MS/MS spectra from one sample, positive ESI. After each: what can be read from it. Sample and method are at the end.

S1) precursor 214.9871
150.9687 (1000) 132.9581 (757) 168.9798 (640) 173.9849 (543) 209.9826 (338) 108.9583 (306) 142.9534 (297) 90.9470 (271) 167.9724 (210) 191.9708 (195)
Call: Likely inorganic or metal-containing ion. Confidence 0.80. Eluted at 590 s.

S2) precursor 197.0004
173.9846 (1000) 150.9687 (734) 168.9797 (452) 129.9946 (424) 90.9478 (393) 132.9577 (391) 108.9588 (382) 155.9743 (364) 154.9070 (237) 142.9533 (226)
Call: Likely inorganic or metal-containing ion. Confidence 0.80. Eluted at 592 s.

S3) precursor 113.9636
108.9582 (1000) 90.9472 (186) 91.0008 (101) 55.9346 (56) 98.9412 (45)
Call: Likely inorganic or metal-containing ion. Confidence 0.80. Eluted at 607 s.

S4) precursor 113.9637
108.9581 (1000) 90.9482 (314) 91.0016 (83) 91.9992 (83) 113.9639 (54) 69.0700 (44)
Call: Likely inorganic or metal-containing ion. Confidence 0.80. Eluted at 608 s.

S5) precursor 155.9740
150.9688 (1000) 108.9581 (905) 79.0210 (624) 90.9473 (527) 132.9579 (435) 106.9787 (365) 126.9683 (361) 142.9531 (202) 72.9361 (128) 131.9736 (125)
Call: Likely inorganic or metal-containing ion. Confidence 0.80. Eluted at 604 s.

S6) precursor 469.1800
191.0812 (1000)[C10H11N2O2+] 307.1288 (857)[C15H19N2O5+] 325.1390 (276)[C15H21N2O6+] 210.9698 (146) 192.0873 (108) 175.0858 (105)[C10H11N2O+] 308.1347 (100) 326.1416 (92) 433.1585 (84) 451.1707 (72)[C21H27N2O9+]
Call: Best ion formula, uncertain: C21H29N2O10+. Confidence 0.54. Eluted at 598 s.

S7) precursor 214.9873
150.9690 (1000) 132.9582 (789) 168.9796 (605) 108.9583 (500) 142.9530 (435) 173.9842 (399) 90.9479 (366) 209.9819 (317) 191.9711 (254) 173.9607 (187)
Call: Likely inorganic or metal-containing ion. Confidence 0.80. Eluted at 606 s.

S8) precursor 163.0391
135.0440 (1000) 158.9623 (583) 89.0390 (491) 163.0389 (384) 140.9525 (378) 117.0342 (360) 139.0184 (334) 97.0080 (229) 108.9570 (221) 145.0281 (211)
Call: Ion formula C9H7O3+; adduct and structure open. A better scan would help confirm this. Some main peaks are unassigned, so the spectrum may be mixed. Eluted at 591 s.

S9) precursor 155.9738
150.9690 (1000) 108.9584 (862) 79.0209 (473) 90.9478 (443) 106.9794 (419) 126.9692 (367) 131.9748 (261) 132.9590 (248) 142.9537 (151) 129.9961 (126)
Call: Likely inorganic or metal-containing ion. Confidence 0.80. Eluted at 603 s.

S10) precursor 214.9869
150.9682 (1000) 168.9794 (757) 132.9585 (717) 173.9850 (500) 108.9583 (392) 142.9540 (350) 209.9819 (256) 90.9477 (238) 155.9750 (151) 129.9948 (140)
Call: Likely inorganic or metal-containing ion. Confidence 0.80. Eluted at 595 s.

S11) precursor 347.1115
147.0439 (1000)[C9H7O2+] 163.0381 (243)[C9H7O3+] 119.0483 (236)[C8H7O+] 165.0537 (156)[C9H9O3+] 91.0543 (140)[C7H7+] 107.0495 (136)[C7H7O+] 137.0585 (102) 121.0645 (76)[C8H9O+] 135.0443 (59)[C8H7O2+] 148.0478 (53)
Call: Best ion formula, uncertain: C18H19O7+. Confidence 0.86. Eluted at 607 s.

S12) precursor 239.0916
221.0802 (1000)[C12H13O4+] 193.0859 (240)[C11H13O3+] 239.0909 (140)[precursor] 118.0405 (127)[C8H6O+•] 206.0563 (126) 173.9849 (114) 133.0641 (103)[C9H9O+] 211.0956 (100)[C11H15O4+] 147.0453 (92) 222.0852 (90)
Call: C12H15O5+; most likely C12H14O5 as [M+H]+. No structure assigned. A better scan would help confirm this. Confidence 0.92. Eluted at 606 s.

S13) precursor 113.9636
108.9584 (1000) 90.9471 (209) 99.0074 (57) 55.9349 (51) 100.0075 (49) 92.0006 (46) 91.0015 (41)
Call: Likely inorganic or metal-containing ion. Confidence 0.80. Eluted at 606 s.

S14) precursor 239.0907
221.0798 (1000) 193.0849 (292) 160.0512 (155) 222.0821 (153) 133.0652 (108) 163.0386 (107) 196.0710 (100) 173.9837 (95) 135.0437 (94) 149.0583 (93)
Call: Ion formula C12H15O5+; adduct and structure open. Eluted at 605 s.

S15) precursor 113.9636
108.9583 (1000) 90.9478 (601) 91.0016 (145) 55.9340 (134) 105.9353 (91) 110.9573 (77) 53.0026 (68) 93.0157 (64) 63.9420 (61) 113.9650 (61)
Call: Likely inorganic or metal-containing ion. Confidence 0.80. Eluted at 605 s.

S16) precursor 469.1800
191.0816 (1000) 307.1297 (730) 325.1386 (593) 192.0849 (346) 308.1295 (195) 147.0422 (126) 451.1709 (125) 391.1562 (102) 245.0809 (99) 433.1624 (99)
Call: Losses from the precursor: H2O to 451.1709, C6H10O5 to 307.1297. Formula: undetermined. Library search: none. Eluted at 600 s.

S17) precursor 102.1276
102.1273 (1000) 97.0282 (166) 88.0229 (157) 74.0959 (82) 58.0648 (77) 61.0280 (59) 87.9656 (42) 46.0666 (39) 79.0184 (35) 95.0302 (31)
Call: Best ion formula, uncertain: C6H16N+. A better scan would help confirm this. Eluted at 605 s.

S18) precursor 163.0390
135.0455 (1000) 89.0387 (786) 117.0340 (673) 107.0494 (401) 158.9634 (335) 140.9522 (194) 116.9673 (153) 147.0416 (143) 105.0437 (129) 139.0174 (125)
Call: Ion formula C9H7O3+; adduct and structure open. Eluted at 592 s.

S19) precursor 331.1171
147.0446 (1000)[C9H7O2+] 119.0503 (418) 121.0645 (318)[C8H9O+] 165.0544 (253)[C9H9O3+] 91.0549 (249)[C7H7+] 181.0502 (236)[C9H9O4+] 167.0711 (212)[C9H11O3+] 149.0604 (197)[C9H9O2+] 148.0472 (119) 251.9747 (111)
Call: C18H19O6+; most likely C18H18O6 as [M+H]+. No structure assigned. Confidence 0.71. Eluted at 592 s.

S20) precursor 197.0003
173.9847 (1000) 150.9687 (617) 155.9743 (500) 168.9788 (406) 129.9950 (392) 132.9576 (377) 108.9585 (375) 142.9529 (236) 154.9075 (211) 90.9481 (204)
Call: Likely inorganic or metal-containing ion. Confidence 0.80. Eluted at 593 s.

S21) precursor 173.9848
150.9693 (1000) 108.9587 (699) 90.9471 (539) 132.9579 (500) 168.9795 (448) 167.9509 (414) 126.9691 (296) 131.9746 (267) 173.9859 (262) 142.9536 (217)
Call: Likely inorganic or metal-containing ion. Confidence 0.80. Eluted at 608 s.

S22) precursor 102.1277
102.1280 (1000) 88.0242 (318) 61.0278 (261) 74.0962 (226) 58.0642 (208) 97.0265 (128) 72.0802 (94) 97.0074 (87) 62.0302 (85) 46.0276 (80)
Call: Best ion formula, uncertain: C6H16N+. Eluted at 595 s.

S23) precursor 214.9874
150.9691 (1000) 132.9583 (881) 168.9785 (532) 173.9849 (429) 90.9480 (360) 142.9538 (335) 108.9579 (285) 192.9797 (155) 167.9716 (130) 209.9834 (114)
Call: Likely inorganic or metal-containing ion. Confidence 0.80. Eluted at 592 s.

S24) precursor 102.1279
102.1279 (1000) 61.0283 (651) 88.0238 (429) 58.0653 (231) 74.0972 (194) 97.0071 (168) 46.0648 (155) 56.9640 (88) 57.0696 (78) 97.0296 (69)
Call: Best ion formula, uncertain: C6H16N+. Eluted at 603 s.

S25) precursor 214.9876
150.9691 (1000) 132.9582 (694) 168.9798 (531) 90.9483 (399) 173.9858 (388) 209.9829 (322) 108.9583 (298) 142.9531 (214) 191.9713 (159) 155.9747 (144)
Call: Likely inorganic or metal-containing ion. Confidence 0.80. Eluted at 601 s.

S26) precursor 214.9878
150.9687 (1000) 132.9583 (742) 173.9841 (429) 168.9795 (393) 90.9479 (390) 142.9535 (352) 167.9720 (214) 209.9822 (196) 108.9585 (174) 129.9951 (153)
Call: Likely inorganic or metal-containing ion. Confidence 0.80. Eluted at 591 s.

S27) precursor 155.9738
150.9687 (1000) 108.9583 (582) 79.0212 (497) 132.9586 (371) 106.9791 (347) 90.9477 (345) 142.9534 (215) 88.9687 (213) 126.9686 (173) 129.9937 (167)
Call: Likely inorganic or metal-containing ion. Confidence 0.80. Eluted at 602 s.

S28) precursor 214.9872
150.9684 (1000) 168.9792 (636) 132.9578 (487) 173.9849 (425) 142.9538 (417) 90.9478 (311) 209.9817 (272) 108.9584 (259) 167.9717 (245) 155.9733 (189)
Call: Likely inorganic or metal-containing ion. Confidence 0.80. Eluted at 599 s.

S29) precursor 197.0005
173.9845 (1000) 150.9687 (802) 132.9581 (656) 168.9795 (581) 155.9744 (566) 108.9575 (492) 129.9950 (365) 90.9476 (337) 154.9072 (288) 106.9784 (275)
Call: Likely inorganic or metal-containing ion. Confidence 0.80. Eluted at 602 s.

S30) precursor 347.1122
147.0432 (1000)[C9H7O2+] 163.0405 (463) 119.0491 (302)[C8H7O+] 137.0593 (287)[C8H9O2+] 181.0489 (239)[C9H9O4+] 135.0444 (209)[C8H7O2+] 121.0303 (172) 93.0706 (161)[C7H9+] 91.0563 (146) 120.0516 (141)
Call: Best ion formula, uncertain: C18H19O7+. A better scan would help confirm this. Confidence 0.85. Eluted at 602 s.

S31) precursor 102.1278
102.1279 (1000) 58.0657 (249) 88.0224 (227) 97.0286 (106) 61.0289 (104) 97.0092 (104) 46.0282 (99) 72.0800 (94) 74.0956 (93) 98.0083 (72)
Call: Best ion formula, uncertain: C6H16N+. Eluted at 590 s.

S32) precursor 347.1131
147.0438 (1000)[C9H7O2+] 163.0389 (248)[C9H7O3+] 119.0489 (215)[C8H7O+] 107.0484 (214)[C7H7O+] 137.0592 (175)[C8H9O2+] 91.0539 (174)[C7H7+] 148.0471 (94) 139.0385 (94)[C7H7O3+] 165.0567 (70) 93.0716 (55)
Call: Best ion formula, uncertain: C18H19O7+. Confidence 0.86. Eluted at 606 s.

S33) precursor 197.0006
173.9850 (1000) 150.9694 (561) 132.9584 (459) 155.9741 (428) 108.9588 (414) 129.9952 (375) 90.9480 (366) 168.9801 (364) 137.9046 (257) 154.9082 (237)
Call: Likely inorganic or metal-containing ion. A better scan would help confirm this. Confidence 0.78. Eluted at 601 s.

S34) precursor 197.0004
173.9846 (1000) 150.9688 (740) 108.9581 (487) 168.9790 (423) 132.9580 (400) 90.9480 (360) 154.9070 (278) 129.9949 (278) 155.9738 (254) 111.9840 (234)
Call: Likely inorganic or metal-containing ion. Confidence 0.80. Eluted at 591 s.

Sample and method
Source: Stereospermum acuminatissimum
Study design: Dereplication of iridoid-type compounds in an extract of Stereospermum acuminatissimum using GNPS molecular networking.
Project: extraction of irridoids from stereospermum genus.
